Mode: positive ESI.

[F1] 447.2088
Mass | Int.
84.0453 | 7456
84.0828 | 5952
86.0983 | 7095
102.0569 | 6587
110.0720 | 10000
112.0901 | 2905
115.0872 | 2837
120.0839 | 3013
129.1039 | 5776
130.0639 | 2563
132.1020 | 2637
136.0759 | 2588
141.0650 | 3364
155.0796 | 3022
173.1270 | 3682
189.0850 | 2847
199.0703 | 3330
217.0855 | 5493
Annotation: Fragments with one fitting formula: 129.1039 C6H13N2O+, 115.0872 C5H11N2O+, 84.0453 C4H6NO+. Possible markers: 84.0453 (glutamate or glutamine fragment). Retention time: 167 s.

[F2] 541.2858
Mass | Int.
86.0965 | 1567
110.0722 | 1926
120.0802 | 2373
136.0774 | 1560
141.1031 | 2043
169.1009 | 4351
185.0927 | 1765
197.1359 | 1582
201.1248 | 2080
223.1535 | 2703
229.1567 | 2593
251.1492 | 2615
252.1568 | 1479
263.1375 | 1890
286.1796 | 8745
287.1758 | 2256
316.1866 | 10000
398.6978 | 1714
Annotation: Fragments with one fitting formula: 136.0774 C8H10NO+, 86.0965 C5H12N+. Possible markers: 136.0774 (tyrosine immonium), 86.0965 (leucine or isoleucine immonium). Retention time: 220 s.

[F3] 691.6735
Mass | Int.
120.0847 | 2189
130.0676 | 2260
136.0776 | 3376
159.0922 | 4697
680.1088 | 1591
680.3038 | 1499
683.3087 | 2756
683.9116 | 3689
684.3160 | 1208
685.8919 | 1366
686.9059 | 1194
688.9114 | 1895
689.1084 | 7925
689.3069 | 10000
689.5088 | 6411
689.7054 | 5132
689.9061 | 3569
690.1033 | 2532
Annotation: Fragments with one fitting formula: 159.0922 C10H11N2+, 136.0776 C8H10NO+. Possible markers: 159.0922 (tryptophan immonium), 136.0776 (tyrosine immonium). Retention time: 227 s.

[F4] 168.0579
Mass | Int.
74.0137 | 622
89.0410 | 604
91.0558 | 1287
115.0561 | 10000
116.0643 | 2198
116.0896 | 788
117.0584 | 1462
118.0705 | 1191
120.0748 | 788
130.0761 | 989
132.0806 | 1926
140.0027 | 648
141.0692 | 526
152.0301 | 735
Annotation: C9H11ClN+; most likely C9H10ClN as [M+H]+. No structure assigned. Some main peaks are unassigned, so the spectrum may be mixed. Retention time: 234 s.

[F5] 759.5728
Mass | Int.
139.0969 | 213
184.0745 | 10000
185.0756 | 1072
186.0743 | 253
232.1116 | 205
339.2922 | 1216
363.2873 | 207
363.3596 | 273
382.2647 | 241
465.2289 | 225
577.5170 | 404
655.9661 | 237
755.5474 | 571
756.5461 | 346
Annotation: Likely the lipid PC 34:2 (C42H80NO8P, [M+H]+). What was isolated is the M+1 isotope of that ion. Retention time: 394 s.

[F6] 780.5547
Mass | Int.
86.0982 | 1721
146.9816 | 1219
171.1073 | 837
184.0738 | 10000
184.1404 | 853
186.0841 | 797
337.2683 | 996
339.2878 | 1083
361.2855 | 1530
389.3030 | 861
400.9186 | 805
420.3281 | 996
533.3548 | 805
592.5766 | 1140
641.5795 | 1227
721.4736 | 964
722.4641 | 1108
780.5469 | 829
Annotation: C44H79NO8P+; most likely C44H78NO8P as [M+H]+. No structure assigned. Class: Glycerophospholipids. Retention time: 418 s.

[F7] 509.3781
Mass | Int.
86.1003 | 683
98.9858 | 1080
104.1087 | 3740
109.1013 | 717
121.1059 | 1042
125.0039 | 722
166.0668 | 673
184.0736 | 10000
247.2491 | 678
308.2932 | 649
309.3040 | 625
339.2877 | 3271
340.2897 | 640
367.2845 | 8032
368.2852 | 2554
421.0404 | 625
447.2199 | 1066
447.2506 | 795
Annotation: C26H55NO6P+; most likely C26H54NO6P as [M+H]+. No structure assigned. What was isolated is the M+1 isotope of that ion. Retention time: 427 s.

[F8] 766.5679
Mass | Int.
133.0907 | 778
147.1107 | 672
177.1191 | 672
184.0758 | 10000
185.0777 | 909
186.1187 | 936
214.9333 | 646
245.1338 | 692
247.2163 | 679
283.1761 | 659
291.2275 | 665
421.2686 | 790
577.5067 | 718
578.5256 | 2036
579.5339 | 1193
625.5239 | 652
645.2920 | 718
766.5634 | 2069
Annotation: Tentative composition C44H81NO7P+. This scan alone may not settle the call. Retention time: 435 s.
Peak formulas, by exact mass: 245.1338 C19H17+

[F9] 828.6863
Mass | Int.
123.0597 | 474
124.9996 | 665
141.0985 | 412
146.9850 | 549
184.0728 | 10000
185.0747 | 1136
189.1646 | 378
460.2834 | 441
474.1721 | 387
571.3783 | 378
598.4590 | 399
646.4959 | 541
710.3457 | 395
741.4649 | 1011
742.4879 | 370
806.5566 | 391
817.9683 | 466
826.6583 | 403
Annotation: Tentative composition C48H95NO7P+. Retention time: 450 s.
Peak formulas, by exact mass: 124.9996 C2H6O4P+ | 146.9850 C4H4O4P+ | 460.2834 C23H43NO6P+

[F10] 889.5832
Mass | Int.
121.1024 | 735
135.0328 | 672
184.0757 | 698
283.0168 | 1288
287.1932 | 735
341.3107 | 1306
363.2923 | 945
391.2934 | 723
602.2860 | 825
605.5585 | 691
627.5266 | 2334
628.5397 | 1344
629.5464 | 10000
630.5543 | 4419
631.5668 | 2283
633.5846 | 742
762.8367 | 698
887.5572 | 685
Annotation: Tentatively the lipid PI 38:3 (C47H85O13P, [M+H]+). This scan alone may not settle the call. Retention time: 488 s.
Peak formulas, by exact mass: 121.1024 C9H13+ | 283.0168 C15H8O4P+ | 363.2923 C23H39O3+ | 631.5668 C41H75O4+ | 633.5846 C41H77O4+

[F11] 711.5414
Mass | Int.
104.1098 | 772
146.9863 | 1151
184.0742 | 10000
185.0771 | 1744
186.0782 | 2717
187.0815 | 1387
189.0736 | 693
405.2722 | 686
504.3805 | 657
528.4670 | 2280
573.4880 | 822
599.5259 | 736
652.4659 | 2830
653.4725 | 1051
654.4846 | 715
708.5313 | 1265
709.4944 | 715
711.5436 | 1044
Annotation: Tentative composition C40H76N2O6P+. Retention time: 509 s.

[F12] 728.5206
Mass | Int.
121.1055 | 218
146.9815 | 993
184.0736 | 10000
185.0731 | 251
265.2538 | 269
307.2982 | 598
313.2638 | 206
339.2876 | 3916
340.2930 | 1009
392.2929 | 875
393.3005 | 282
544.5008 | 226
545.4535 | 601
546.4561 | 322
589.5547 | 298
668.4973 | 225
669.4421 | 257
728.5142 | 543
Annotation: C40H75NO8P+; most likely C40H74NO8P as [M+H]+. No structure assigned. Class: Glycerophospholipids. Retention time: 511 s.
Peak formulas, by exact mass: 392.2929 C20H43NO4P+

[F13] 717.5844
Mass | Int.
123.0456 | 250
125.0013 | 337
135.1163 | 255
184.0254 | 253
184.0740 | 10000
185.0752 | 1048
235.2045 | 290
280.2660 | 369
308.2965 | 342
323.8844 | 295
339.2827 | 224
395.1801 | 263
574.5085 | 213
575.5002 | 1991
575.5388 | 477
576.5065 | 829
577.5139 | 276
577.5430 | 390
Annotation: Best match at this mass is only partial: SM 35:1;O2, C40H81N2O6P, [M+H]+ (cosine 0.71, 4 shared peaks). Retention time: 515 s.

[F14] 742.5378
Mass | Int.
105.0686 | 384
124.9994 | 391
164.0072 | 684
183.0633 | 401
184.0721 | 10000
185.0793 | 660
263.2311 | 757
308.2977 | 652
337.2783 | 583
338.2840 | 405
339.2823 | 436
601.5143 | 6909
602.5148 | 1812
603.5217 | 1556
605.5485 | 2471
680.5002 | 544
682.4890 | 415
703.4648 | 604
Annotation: Composition C41H77NO8P+; not identified further. Retention time: 536 s.

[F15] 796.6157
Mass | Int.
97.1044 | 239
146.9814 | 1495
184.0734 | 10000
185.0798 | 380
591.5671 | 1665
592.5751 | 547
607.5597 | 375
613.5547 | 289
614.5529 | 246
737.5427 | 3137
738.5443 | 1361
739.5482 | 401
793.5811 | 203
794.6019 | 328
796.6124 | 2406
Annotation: Tentative composition C44H88NNaO7P+. Class: Glycerophospholipids. Retention time: 543 s.

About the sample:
Organism or sample type: Homo sapiens
Acquired on: maXis
Material: sputum
Clinical group: cystic fibrosis
Extract: ethyl acetate and methanol
Method: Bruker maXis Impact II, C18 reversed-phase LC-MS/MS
Project: Longitudinal CF Sputum Samples
